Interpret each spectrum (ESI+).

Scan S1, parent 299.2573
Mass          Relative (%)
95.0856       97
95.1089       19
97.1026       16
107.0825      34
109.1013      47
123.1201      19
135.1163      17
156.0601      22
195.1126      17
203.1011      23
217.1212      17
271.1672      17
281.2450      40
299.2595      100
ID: Peaks explained: 135.1163 C10H15+, 109.1013 C8H13+, 95.0856 C7H11+. The ion is C18H35O3+. Retention time: 6.5 min.

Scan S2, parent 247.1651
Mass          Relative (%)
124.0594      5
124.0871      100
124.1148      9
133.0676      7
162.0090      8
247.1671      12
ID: The ion is C12H19N6+. This scan alone may not settle the call. (p = 0.92). Retention time: 6.3 min.

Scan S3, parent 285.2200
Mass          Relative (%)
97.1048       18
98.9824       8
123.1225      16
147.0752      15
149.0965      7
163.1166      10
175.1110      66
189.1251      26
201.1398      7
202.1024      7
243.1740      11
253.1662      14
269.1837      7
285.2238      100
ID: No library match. Formula: undetermined. Neutral losses: C3H6 to 243.1740. Retention time: 6.1 min.

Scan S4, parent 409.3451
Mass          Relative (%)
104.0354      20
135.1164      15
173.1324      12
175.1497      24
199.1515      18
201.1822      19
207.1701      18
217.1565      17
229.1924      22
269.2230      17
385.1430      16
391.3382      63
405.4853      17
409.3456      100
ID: Best ion formula, uncertain: C29H45O+. This scan alone may not settle the call. Retention time: 6.9 min.

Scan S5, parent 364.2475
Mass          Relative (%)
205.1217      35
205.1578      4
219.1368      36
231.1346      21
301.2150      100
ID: Tentatively COc1c(C(C)C)cc2c(c1O)C1(C(=O)O)CCCC(C)(C)C1CC2 or a related isomer (C21H30O4, [M+NH4]+). (p = 0.67). Retention time: 6.3 min.
Ranked candidates for C21H30O4 [M+NH4]+: 0.23 COC(=O)C12CCCC(C)(C)C1CCc1cc(C(C)C)c(O)c(O)c12; 0.16 COc1c(C(C)C)cc2c(c1O)C1(C(=O)O)CCCC(C)(C)C1CC2; 0.13 COc1c(O)c(C(C)C)cc2c1C1(C(=O)O)CCCC(C)(C)C1CC2; 0.10 12-Hydroxy-11-methoxy-8,11,13-abietatrien-20-oic acid, CCCc1cc2c(c(OC)c1O)C1(C(=O)O)CCCC(C)(C)C1CC2; 0.08 CC(C)c1cc2c(c(O)c1O)C1(C(=O)O)CCCC(C)(C)C1(C)CC2; 0.30 none of these

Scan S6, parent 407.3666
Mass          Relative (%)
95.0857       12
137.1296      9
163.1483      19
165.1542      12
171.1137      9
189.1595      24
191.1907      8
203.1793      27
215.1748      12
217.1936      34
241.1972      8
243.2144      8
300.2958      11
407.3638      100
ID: Peaks explained: 217.1936 C16H25+, 203.1793 C15H23+, 163.1483 C12H19+. Best ion formula, uncertain: C30H47+. Retention time: 7.2 min.

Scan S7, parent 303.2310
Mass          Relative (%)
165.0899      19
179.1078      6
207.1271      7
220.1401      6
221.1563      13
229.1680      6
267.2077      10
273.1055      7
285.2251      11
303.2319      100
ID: Main product ions: 179.1078 C11H15O2+, 165.0899 C10H13O2+. Best ion formula, uncertain: C20H31O2+. Retention time: 6.6 min.

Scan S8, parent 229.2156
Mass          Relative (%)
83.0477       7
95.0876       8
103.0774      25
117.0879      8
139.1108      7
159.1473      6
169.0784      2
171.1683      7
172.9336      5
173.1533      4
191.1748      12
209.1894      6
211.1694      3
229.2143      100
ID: Best ion formula, uncertain: C14H29O2+. Retention time: 6.9 min.

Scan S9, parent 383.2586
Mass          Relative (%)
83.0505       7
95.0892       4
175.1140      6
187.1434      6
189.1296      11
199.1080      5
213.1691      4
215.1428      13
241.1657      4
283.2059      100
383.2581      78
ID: Best ion formula, uncertain: C25H35O3+. This ion alone may not settle the call. (p = 0.83). Retention time: 6.2 min.

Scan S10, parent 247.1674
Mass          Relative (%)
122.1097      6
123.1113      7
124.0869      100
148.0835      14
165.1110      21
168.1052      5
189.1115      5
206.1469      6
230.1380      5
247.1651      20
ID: Best ion formula, uncertain: C12H19N6+. This scan alone may not settle the call. (p = 0.66). Retention time: 7.2 min.

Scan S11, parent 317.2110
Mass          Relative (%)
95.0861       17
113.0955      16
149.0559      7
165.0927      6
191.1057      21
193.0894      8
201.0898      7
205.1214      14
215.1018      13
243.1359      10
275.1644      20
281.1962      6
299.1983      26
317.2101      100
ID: Assigned ions: 299.1983 C20H27O2+, 275.1644 C17H23O3+, 191.1057 C12H15O2+, 95.0861 C7H11+. Likely formula C20H28O3 ([M+H]+, ion C20H29O3+). (p = 0.82). Retention time: 6.5 min.
Ranked candidates for C20H28O3 [M+H]+: 0.09 11-Hydroxysugiol, CC(C)c1cc2c(c(O)c1O)C1(C)CCCC(C)(C)C1CC2=O; 0.06 CC(C)c1cc2c(c(O)c1O)C1(C)CCCC(C)(C)C1C(=O)C2; 0.04 CC(C)c1cc(O)c2c(c1O)C(=O)CC1C(C)(C)CCCC21C; 0.81 none of these

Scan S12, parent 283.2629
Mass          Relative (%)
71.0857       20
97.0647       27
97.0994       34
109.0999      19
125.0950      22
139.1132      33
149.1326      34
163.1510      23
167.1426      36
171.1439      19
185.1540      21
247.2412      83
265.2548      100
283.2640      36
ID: Fragment formulas: 247.2412 C18H31+, 185.1540 C11H21O2+, 167.1426 C11H19O+, 149.1326 C11H17+, 125.0950 C8H13O+, 97.0647 C6H9O+. A weak lead: FA 18:1, C18H34O2, [M+H]+. (p = 0.52). Retention time: 6.4 min.

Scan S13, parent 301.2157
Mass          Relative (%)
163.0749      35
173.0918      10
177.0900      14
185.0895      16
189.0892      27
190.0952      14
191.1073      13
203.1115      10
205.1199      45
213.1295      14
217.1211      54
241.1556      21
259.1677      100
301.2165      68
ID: Likely formula C20H28O2 ([M+H]+, ion C20H29O2+). This scan alone may not settle the call. (p = 0.76). Retention time: 7.1 min.
Ranked candidates for C20H28O2 [M+H]+: 0.28 Sugiol, CC(C)c1cc2c(cc1O)C1(C)CCCC(C)(C)C1CC2=O; 0.11 Villosin, C=C1CCC2C(C)(C)CCCC2(C)C1C=CC1=CCOC1=O; 0.03 CC(C)c1ccc2c(c1O)C(=O)CC1C(C)(C)CCCC21C; 0.58 none of these

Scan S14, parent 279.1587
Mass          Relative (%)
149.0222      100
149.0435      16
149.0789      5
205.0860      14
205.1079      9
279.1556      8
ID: Assigned ions: 205.0860 C12H13O3+, 149.0222 C8H5O3+. Tentatively Dibutyl phthalate, CCCCOC(=O)c1ccccc1C(=O)OCCCC or a related isomer (C16H22O4, [M+H]+). Likely class: Benzene and substituted derivatives. (p = 0.66). Retention time: 6.3 min.
Ranked candidates for C16H22O4 [M+H]+: 0.49 Dibutyl phthalate, CCCCOC(=O)c1ccccc1C(=O)OCCCC; 0.13 Butyl isobutyl phthalate, CCCCOC(=O)c1ccccc1C(=O)OCC(C)C; 0.06 Octyl hydrogen phthalate, CCCCCCCCOC(=O)c1ccccc1C(=O)O; 0.06 Diisobutyl phthalate, CC(C)COC(=O)c1ccccc1C(=O)OCC(C)C; 0.26 none of these

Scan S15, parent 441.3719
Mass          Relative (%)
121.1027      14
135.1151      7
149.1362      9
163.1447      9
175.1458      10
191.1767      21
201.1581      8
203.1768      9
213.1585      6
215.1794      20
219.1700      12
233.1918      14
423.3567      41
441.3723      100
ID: The ion is C30H49O2+. Retention time: 6.8 min.

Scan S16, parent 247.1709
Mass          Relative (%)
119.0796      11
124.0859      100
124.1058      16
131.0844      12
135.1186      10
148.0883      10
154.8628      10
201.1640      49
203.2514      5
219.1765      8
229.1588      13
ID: Best ion formula, uncertain: C16H23O2+. This scan alone may not settle the call. Some main peaks are unassigned, so the spectrum may be mixed. Retention time: 6.7 min.

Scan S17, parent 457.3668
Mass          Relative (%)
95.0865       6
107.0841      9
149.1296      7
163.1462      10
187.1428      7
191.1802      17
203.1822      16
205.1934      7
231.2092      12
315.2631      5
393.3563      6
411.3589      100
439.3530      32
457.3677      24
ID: The ion is C30H49O3+. This scan alone may not settle the call. (p = 0.98). Retention time: 7.1 min.
Ranked candidates for C30H48O3 [M+H]+: 0.13 Betulinic Acid, C=C(C)C1CCC2(C(=O)O)CCC3(C)C(CCC4C5(C)CCC(O)C(C)(C)C5CCC43C)C12; 0.03 Ursolic acid, CC1CCC2(C(=O)O)CCC3(C)C(=CCC4C5(C)CCC(O)C(C)(C)C5CCC43C)C2C1C; 0.84 none of these

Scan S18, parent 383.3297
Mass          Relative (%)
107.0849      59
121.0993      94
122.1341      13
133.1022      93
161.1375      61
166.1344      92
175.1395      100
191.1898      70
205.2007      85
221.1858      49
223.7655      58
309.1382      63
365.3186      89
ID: Assigned ions: 365.3186 C27H41+, 133.1022 C10H13+, 107.0849 C8H11+. Best ion formula, uncertain: C27H43O+. Retention time: 6.4 min.

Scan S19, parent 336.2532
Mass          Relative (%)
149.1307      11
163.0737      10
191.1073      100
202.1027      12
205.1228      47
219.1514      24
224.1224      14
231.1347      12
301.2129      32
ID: Best ion formula, uncertain: C20H34NO3+. This scan alone may not settle the call. (p = 0.69). Retention time: 6.3 min.

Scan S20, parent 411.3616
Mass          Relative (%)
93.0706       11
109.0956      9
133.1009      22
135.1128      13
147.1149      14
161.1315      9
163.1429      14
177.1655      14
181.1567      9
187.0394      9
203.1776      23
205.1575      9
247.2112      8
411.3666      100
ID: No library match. Formula: undetermined. Low-mass fragments fit 163.1429 C7H19N2O2+, 133.1009 C10H13+, 93.0706 C7H9+. Retention time: 7.1 min.

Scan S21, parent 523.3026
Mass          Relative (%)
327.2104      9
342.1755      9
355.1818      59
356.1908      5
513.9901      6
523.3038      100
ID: Best ion formula, uncertain: C30H44NaO6+. This scan alone may not settle the call. Retention time: 7.0 min.

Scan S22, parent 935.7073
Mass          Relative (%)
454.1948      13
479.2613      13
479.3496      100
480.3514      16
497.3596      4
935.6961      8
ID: Best ion formula, uncertain: C60H96NaO6+. This scan alone may not settle the call. (p = 0.72). Retention time: 7.1 min.

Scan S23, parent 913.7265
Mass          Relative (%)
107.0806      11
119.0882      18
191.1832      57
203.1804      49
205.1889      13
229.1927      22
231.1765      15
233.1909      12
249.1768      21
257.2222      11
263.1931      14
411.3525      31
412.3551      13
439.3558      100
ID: Fragments: 439.3558 C30H47O2+, 203.1804 C15H23+. Best ion formula, uncertain: C60H97O6+. Some main peaks are unassigned, so the spectrum may be mixed. Retention time: 7.1 min.

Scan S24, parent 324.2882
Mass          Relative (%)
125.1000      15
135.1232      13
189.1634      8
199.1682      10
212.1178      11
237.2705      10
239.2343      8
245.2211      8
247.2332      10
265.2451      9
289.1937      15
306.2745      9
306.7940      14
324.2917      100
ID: Best ion formula, uncertain: C20H38NO2+. This scan alone may not settle the call. Retention time: 6.5 min.

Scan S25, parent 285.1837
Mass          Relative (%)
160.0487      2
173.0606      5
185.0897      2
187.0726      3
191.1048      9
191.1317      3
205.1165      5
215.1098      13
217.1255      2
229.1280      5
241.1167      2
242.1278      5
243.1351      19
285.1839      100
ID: The ion is C19H25O2+. This scan alone may not settle the call. Retention time: 6.7 min.

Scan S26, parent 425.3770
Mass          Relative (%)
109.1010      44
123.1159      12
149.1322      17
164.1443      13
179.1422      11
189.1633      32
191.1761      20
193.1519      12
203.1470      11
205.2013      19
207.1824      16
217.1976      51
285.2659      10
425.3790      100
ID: Main product ions: 189.1633 C14H21+, 179.1422 C12H19O+, 149.1322 C11H17+, 123.1159 C9H15+, 109.1010 C8H13+. Best ion formula, uncertain: C30H49O+. Retention time: 6.4 min.

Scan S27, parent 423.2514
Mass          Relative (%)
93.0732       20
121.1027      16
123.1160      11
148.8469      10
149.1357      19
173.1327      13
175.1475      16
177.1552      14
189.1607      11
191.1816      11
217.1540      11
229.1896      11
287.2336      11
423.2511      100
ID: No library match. Formula: undetermined. Low-mass fragments fit 173.1327 C13H17+. Retention time: 6.2 min.

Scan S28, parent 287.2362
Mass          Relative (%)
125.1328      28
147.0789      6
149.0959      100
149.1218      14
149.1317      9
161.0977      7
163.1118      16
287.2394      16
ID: Main product ions: 163.1118 C11H15O+, 149.1317 C11H17+, 149.0959 C10H13O+, 125.1328 C9H17+. Tentatively 14-Isopropylpodocarpa-8,11,13-trien-13-ol, CC(C)c1c(O)ccc2c1CCC1C(C)(C)CCCC21C or a related isomer (C20H30O, [M+H]+). (p = 0.53). Retention time: 7.2 min.
Ranked candidates for C20H30O [M+H]+: 0.28 14-Isopropylpodocarpa-8,11,13-trien-13-ol, CC(C)c1c(O)ccc2c1CCC1C(C)(C)CCCC21C; 0.14 Ferruginol, CC(C)c1cc2c(cc1O)C1(C)CCCC(C)(C)C1CC2; 0.04 CC(C)c1ccc2c(c1)CCC1C(C)(C)CCCC1(C)O2; 0.54 none of these

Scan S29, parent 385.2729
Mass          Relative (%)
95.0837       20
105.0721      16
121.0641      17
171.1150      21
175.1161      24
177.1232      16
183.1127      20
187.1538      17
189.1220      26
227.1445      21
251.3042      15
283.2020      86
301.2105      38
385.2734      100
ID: Best ion formula, uncertain: C25H37O3+. Some main peaks are unassigned, so the spectrum may be mixed. Retention time: 6.3 min.

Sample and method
Sample origin: Rosmarinus officinalis
Instrument: Maxis II qTOF
Setting: plant zone 1
Material: leaf
Method: Maxis II qTOF
Dataset: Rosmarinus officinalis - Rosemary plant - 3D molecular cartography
Tags: Rosmary, 3d molecular cartography
